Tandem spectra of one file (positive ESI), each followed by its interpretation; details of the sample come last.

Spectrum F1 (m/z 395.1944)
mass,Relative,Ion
120.080,44,C8H10N+
124.074,74,C7H10NO+
168.099,45,C9H14NO2+
198.090,72,C13H12NO+
212.106,154,C14H14NO+
226.121,208,C15H16NO+
254.116,63,C16H16NO2+
270.111,41,C16H16NO3+
271.119,999,
272.125,628,C16H18NO3+
273.129,113,
339.229,47,
395.194,64,C23H27N2O4+ (precursor)
Result: Best ion formula, uncertain: C23H27N2O4+. Observed at 4.7 min.

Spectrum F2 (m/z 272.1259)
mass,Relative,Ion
93.071,29,C7H9+
106.064,31,C7H8N+
107.078,30,
120.080,175,C8H10N+
123.080,44,C8H11O+
131.087,26,C10H11+
133.027,29,C8H5O2+
134.095,100,C9H12N+
147.115,27,C11H15+
153.017,32,
166.085,28,C9H12NO2+
179.091,68,
181.087,64,
182.092,29,
184.075,37,C12H10NO+ loss of C4H8O2
193.088,29,
194.095,82,C14H12N+ loss of C2H6O3
195.081,53,C14H11O+ loss of C2H7NO2
195.102,59,C11H15O3+ loss of C5H3N
196.111,228,C14H14N+ loss of C2H4O3
197.081,87,
198.089,196,C13H12NO+ loss of C3H6O2
199.096,199,
200.106,57,C13H14NO+ loss of C3H4O2
208.109,37,C15H14N+ loss of CH2O2 + H2O
210.090,41,C14H12NO+ loss of C2H6O2
211.094,53,
212.105,345,C14H14NO+ loss of C2H4O2
213.111,119,
226.119,77,C15H16NO+ loss of CH2O2
236.103,31,C16H14NO+ loss of 2 H2O
254.116,236,C16H16NO2+ loss of H2O
255.121,39,
257.102,222,
258.102,39,
272.126,999,C16H18NO3+ (precursor)
Result: C16H18NO3+; most likely C16H17NO3 as [M+H]+. No structure assigned. A better scan would help confirm this. Observed at 4.9 min.

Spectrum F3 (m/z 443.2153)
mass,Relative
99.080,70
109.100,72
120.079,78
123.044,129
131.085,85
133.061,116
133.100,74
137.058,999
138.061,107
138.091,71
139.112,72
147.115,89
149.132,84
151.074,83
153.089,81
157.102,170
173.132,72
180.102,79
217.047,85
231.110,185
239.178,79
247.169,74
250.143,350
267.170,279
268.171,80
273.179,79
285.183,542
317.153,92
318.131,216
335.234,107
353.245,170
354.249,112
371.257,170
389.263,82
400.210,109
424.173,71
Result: Mass differences fit HNCO to 400.210. Ranked ion formulas (unconfirmed): C24H31N2O6+ (86% of fragment height). Observed at 4.7 min.

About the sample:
Sample origin: Mus musculus
MS platform: maXis
Study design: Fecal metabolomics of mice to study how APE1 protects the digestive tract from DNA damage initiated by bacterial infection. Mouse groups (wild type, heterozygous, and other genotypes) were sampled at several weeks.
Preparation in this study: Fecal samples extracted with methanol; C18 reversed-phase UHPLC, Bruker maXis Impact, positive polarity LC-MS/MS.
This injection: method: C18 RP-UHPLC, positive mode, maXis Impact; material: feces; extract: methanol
Project: SEED Mouse Fecal
